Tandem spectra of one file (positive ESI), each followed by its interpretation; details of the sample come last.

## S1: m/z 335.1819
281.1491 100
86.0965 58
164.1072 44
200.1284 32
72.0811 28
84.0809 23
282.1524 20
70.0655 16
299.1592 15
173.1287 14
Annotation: Mass differences fit 2 H2O to 299.1592, 3 H2O to 281.1491, C6H10O5 to 173.1287. Candidate ion formulas, none certain: C14H27N2O7+ (score 0.56, explains 92%). The first would be C14H26N2O7 as [M+H]+. If C14H27N2O7+: fragment formulas: 299.1592 C14H23N2O5+, 281.1491 C14H21N2O4+, 200.1284 C10H18NO3+, 173.1287 C8H17N2O2+, 164.1072 C10H14NO+, 86.0965 C5H12N+, 84.0809 C5H10N+, 72.0811 C4H10N+, 70.0655 C4H8N+. tR 0.5 min.

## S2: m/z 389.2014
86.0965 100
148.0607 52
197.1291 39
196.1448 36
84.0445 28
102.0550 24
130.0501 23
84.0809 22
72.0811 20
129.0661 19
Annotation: [M+H]+ of C16H28N4O7; a weak lead is Gln-Leu-Glu, CC(C)CC(NC(=O)C(N)CCC(N)=O)C(=O)NC(CCC(=O)O)C(=O)O or something close to it. This scan alone may not settle the call. tR 0.6 min.
Peak formulas, by exact mass: 72.0811 = C4H10N+; 84.0445 = C4H6NO+; 84.0809 = C5H10N+; 86.0965 = C5H12N+; 102.0550 = C4H8NO2+; 129.0661 = C5H9N2O2+; 130.0501 = C5H8NO3+; 148.0607 = C5H10NO4+; 196.1448 = C10H18N3O+; 197.1291 = C10H17N2O2+
Ranked candidates for C16H28N4O7 [M+H]+: Gln-Leu-Glu, CC(C)CC(NC(=O)C(N)CCC(N)=O)C(=O)NC(CCC(=O)O)C(=O)O (37%); Gln-Ile-Glu, CCC(C)C(NC(=O)C(N)CCC(N)=O)C(=O)NC(CCC(=O)O)C(=O)O (4%); not listed (59%)

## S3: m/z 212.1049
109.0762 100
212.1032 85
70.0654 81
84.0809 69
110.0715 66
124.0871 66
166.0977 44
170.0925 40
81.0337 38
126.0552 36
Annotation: Low-mass fragments fit 109.0762 C6H9N2+, 84.0809 C5H10N+, 70.0654 C4H8N+. tR 0.4 min.

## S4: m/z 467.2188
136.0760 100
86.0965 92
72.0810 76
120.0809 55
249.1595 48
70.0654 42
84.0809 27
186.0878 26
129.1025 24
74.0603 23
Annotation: Low-mass fragments fit 120.0809 C8H10N+, 86.0965 C5H12N+, 84.0809 C5H10N+, 74.0603 C3H8NO+, 72.0810 C4H10N+, 70.0654 C4H8N+. Candidate ion formulas, none certain: C26H31N2O6+ (score 0.14, explains 90%). tR 1.2 min.

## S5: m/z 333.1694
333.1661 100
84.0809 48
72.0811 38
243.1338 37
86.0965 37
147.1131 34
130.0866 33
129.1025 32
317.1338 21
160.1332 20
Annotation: Low-mass fragments fit 86.0965 C5H12N+, 84.0809 C5H10N+, 72.0811 C4H10N+. tR 0.4 min.

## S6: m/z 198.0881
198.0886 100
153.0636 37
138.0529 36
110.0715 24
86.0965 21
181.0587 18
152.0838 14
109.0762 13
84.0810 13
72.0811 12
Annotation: Tentative composition C8H12N3O3+. tR 0.3 min.

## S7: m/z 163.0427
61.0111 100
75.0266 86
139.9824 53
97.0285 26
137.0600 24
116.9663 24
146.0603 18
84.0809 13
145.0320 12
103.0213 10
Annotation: Mass differences fit H2O to 145.0320, C2H4O2 to 103.0213. tR 1.5 min.

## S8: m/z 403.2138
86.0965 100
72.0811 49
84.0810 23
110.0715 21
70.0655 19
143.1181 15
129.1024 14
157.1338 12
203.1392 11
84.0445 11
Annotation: Low-mass fragments fit 86.0965 C5H12N+, 84.0810 C5H10N+, 84.0445 C4H6NO+, 72.0811 C4H10N+, 70.0655 C4H8N+. tR 0.7 min.

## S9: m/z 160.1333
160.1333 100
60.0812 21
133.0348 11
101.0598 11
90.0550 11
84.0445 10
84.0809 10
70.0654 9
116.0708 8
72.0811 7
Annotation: Tentative composition C8H18NO2+. tR 0.3 min.
Peak formulas, by exact mass: 60.0812 = C3H10N+; 70.0654 = C4H8N+ loss of C4H10O2; 72.0811 = C4H10N+ loss of C4H8O2; 84.0445 = C4H6NO+ loss of C4H12O; 84.0809 = C5H10N+ loss of C3H8O2; 90.0550 = C3H8NO2+ loss of C5H10; 101.0598 = C5H9O2+ loss of C3H9N; 116.0708 = C5H10NO2+ loss of C3H8; 160.1333 = C8H18NO2+ (precursor)

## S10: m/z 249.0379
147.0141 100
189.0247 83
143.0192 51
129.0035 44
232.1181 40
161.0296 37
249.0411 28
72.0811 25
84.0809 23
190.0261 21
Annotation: Low-mass fragments fit 72.0811 C4H10N+. Candidate ion formulas, none certain: C6H10N4O5P+ (score 0.15, explains 78%). tR 0.3 min.

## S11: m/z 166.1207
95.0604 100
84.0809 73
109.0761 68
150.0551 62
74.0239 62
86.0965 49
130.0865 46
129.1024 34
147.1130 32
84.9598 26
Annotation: Low-mass fragments fit 109.0761 C6H9N2+, 95.0604 C5H7N2+, 86.0965 C5H12N+, 84.0809 C5H10N+. tR 0.4 min.

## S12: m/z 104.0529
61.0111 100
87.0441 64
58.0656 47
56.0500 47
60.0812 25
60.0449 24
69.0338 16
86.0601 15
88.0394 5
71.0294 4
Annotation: Tentative composition C4H10NS+. Possibly formed in the source. tR 0.5 min.
Peak formulas, by exact mass: 56.0500 = C3H6N+ loss of CH4S; 58.0656 = C3H8N+ loss of CH2S; 60.0812 = C3H10N+ loss of CS; 61.0111 = C2H5S+ loss of C2H5N

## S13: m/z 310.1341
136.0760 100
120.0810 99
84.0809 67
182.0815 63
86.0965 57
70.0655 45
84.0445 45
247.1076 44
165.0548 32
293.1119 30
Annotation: Tentative composition C12H21N3NaO5+. The call may need more than this one scan. tR 0.6 min.
Peak formulas, by exact mass: 70.0655 = C4H8N+; 84.0445 = C4H6NO+; 84.0809 = C5H10N+; 86.0965 = C5H12N+; 120.0810 = C8H10N+; 136.0760 = C8H10NO+; 165.0548 = C9H9O3+; 182.0815 = C9H12NO3+; 247.1076 = C11H16N2NaO3+ loss of CH5NO2; 293.1119 = C12H18N2NaO5+ loss of NH3

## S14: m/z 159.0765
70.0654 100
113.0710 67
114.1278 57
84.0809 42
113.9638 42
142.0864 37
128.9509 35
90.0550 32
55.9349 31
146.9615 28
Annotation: Likely formula C6H10N2O3 ([M+H]+, ion C6H11N2O3+). tR 0.8 min.
Peak formulas, by exact mass: 70.0654 = C4H8N+ loss of C2H3NO3; 84.0809 = C5H10N+ loss of CHNO3; 90.0550 = C3H8NO2+ loss of C3H3NO; 113.0710 = C5H9N2O+ loss of CH2O2

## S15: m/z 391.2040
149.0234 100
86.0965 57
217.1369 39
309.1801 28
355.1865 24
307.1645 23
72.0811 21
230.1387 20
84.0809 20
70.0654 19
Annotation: Likely formula C17H30N2O8 ([M+H]+, ion C17H31N2O8+). Class: Carboxylic acids and derivatives. This scan alone may not settle the call. tR 1.3 min.
Peak formulas, by exact mass: 70.0654 = C4H8N+; 72.0811 = C4H10N+; 84.0809 = C5H10N+; 86.0965 = C5H12N+; 149.0234 = C8H5O3+; 230.1387 = C11H20NO4+; 307.1645 = C16H23N2O4+ loss of CH8O4; 309.1801 = C16H25N2O4+ loss of CH6O4; 355.1865 = C17H27N2O6+ loss of 2 H2O

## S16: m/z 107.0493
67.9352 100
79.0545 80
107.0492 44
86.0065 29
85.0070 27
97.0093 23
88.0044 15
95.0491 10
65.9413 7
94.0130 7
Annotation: The ion is C7H7O+. Some main peaks are unassigned, so the spectrum may be mixed. tR 0.1 min.

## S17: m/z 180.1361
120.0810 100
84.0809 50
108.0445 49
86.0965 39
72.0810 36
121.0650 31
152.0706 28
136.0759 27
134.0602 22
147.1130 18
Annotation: Low-mass fragments fit 120.0810 C8H10N+, 86.0965 C5H12N+, 84.0809 C5H10N+, 72.0810 C4H10N+. tR 1.7 min.

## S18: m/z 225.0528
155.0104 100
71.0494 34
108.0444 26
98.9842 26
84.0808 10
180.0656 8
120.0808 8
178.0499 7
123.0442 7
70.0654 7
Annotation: Low-mass fragments fit 120.0808 C8H10N+, 84.0808 C5H10N+, 70.0654 C4H8N+. tR 0.8 min.

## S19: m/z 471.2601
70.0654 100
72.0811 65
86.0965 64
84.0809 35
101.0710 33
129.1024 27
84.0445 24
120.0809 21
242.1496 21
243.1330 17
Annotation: Tentative composition C20H35N6O7+. This scan alone may not settle the call. tR 1.7 min.
Peak formulas, by exact mass: 70.0654 = C4H8N+; 72.0811 = C4H10N+; 84.0445 = C4H6NO+; 84.0809 = C5H10N+; 86.0965 = C5H12N+; 101.0710 = C4H9N2O+; 120.0809 = C8H10N+; 129.1024 = C6H13N2O+; 242.1496 = C11H20N3O3+; 243.1330 = C11H19N2O4+

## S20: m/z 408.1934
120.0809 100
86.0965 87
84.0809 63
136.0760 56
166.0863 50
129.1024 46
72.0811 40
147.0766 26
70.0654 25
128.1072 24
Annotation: Low-mass fragments fit 120.0809 C8H10N+, 86.0965 C5H12N+, 84.0809 C5H10N+, 72.0811 C4H10N+, 70.0654 C4H8N+. tR 0.6 min.

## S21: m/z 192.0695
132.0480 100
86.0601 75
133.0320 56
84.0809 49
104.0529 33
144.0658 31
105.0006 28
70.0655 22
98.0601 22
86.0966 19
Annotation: [M+H]+ of C7H13NO3S; a weak lead is N-acetyl-dl-methionine, CSCCC(NC(C)=O)C(=O)O or something close to it. tR 0.9 min.
Peak formulas, by exact mass: 70.0655 = C4H8N+; 84.0809 = C5H10N+; 86.0601 = C4H8NO+; 86.0966 = C5H12N+; 98.0601 = C5H8NO+ loss of C2H6O2S; 104.0529 = C4H10NS+ loss of C3H4O3; 105.0006 = C3H5O2S+ loss of C4H9NO; 132.0480 = C5H10NOS+ loss of C2H4O2; 133.0320 = C5H9O2S+ loss of C2H5NO; 144.0658 = C6H10NO3+ loss of CH4S
Ranked candidates for C7H13NO3S [M+H]+: N-acetyl-dl-methionine, CSCCC(NC(C)=O)C(=O)O (36%); not listed (64%)

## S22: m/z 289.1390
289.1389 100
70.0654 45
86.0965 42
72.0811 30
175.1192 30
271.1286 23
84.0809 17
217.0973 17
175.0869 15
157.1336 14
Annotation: Likely formula C12H20N2O6 ([M+H]+, ion C12H21N2O6+). Class: Diazines. This scan alone may not settle the call. tR 0.4 min.
Peak formulas, by exact mass: 70.0654 = C4H8N+; 72.0811 = C4H10N+; 84.0809 = C5H10N+; 86.0965 = C5H12N+; 157.1336 = C8H17N2O+; 175.0869 = C10H11N2O+; 217.0973 = C12H13N2O2+ loss of H8O4; 271.1286 = C12H19N2O5+ loss of H2O; 289.1389 = C12H21N2O6+ (precursor)
Ranked candidates for C12H20N2O6 [M+H]+: 4-[6-(2,3,4-trihydroxybutyl)pyrazin-2-yl]butane-1,2,3-triol, OCC(O)C(O)Cc1cncc(CC(O)C(O)CO)n1 (8%); 4-[5-(2,3,4-trihydroxybutyl)pyrazin-2-yl]butane-1,2,3-triol, OCC(O)C(O)Cc1cnc(CC(O)C(O)CO)cn1 (in silico) (7%); 1-[5-(3,4-dihydroxybutyl)pyrazin-2-yl]butane-1,2,3,4-tetrol, OCC(O)CCc1cnc(C(O)C(O)C(O)CO)cn1 (4%); not listed (81%)

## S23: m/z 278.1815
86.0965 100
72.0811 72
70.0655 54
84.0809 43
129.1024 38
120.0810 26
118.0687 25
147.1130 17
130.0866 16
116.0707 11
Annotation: Low-mass fragments fit 116.0707 C5H10NO2+, 72.0811 C4H10N+, 70.0655 C4H8N+. tR 1.8 min.

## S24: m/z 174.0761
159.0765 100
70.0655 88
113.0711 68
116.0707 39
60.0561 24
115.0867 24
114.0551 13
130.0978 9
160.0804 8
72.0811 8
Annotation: Tentative composition C7H12NO4+. Some main peaks are unassigned, so the spectrum may be mixed. tR 0.4 min.

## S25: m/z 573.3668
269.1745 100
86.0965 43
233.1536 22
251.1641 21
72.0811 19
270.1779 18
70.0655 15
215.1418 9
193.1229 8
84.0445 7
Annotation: Low-mass fragments fit 86.0965 C5H12N+, 84.0445 C4H6NO+, 72.0811 C4H10N+, 70.0655 C4H8N+. tR 2.1 min.

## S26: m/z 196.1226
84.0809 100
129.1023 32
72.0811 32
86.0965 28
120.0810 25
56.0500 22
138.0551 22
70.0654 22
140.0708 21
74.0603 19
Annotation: Low-mass fragments fit 120.0810 C8H10N+, 86.0965 C5H12N+, 74.0603 C3H8NO+, 72.0811 C4H10N+. tR 1.7 min.

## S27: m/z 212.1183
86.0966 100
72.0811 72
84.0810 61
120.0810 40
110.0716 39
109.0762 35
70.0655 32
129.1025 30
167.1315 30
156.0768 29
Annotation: Low-mass fragments fit 120.0810 C8H10N+, 86.0966 C5H12N+, 84.0810 C5H10N+, 72.0811 C4H10N+. Candidate ion formulas, none certain: C13H14N3+ (score 0.35, explains 55%). tR 0.7 min.

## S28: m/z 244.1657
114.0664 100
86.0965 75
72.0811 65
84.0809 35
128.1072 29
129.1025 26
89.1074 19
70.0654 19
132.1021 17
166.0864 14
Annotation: Likely formula C11H21N3O3 ([M+H]+, ion C11H22N3O3+). Class: Carboxylic acids and derivatives. tR 0.9 min.
Peak formulas, by exact mass: 70.0654 = C4H8N+; 72.0811 = C4H10N+; 84.0809 = C5H10N+; 86.0965 = C5H12N+; 89.1074 = C4H13N2+; 114.0664 = C4H8N3O+; 128.1072 = C7H14NO+; 129.1025 = C6H13N2O+; 132.1021 = C6H14NO2+; 166.0864 = C9H12NO2+ loss of C2H10N2O

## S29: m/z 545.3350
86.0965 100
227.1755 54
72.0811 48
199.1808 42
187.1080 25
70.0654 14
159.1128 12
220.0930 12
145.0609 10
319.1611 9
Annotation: Tentative composition C24H45N6O8+. tR 2.0 min.
Peak formulas, by exact mass: 70.0654 = C4H8N+; 72.0811 = C4H10N+; 86.0965 = C5H12N+; 145.0609 = C5H9N2O3+; 159.1128 = C7H15N2O2+; 187.1080 = C8H15N2O3+; 199.1808 = C11H23N2O+; 220.0930 = C7H14N3O5+; 227.1755 = C12H23N2O2+; 319.1611 = C12H23N4O6+

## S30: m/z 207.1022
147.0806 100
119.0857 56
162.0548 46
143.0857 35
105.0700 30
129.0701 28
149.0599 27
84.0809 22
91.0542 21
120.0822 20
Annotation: Mass differences fit C2H4O2 to 147.0806, CH2O2 + H2O to 143.0857. Low-mass fragments fit 143.0857 C11H11+, 129.0701 C10H9+, 119.0857 C9H11+, 105.0700 C8H9+, 91.0542 C7H7+, 84.0809 C5H10N+. tR 1.3 min.

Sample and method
Organism or sample type: Mus musculus
MS platform: Q-Exactive
Preparation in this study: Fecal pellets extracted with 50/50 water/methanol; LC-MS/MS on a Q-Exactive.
Sample: dose: 6 weeks; setting: In chamber; medium: high-fat diet; treatment: intermittent hypoxia (IHH); time: collection 1; cage: 5; latitude and longitude as deposited: 32.84 N, 117.26 W; extract: 50/50 water/methanol; material: feces; genotype: LDLR knockout
Project: Mouse Fecal Metabolites
Keywords: Mouse, Fecal, Feces
